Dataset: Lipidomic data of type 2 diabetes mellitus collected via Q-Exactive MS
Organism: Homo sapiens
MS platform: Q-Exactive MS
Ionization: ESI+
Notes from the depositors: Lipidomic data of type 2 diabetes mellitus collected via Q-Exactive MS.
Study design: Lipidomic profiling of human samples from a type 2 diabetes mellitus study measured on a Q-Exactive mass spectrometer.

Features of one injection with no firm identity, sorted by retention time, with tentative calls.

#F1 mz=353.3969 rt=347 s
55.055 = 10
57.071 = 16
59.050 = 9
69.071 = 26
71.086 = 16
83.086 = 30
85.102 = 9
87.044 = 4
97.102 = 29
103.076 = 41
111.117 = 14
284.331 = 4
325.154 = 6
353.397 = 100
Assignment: Small ions: 103.076 C5H11O2+, 97.102 C7H13+, 83.086 C6H11+. No formula scored well. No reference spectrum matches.

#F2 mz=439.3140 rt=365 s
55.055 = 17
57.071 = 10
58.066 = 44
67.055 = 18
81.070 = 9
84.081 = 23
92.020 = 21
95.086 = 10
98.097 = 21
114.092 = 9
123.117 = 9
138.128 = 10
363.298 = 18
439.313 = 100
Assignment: Small ions: 98.097 C6H12N+, 84.081 C5H10N+, 67.055 C5H7+. Possible markers: 84.081 (lysine or pipecolate immonium). No formula scored well. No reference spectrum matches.

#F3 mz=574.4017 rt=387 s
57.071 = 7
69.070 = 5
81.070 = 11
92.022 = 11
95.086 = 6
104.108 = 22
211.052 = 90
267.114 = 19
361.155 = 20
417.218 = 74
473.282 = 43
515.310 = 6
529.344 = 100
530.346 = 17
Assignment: Small ions: 104.108 C5H14NO+, 95.086 C7H11+, 81.070 C6H9+. Possible markers: 104.108 (choline). No formula scored well. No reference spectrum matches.
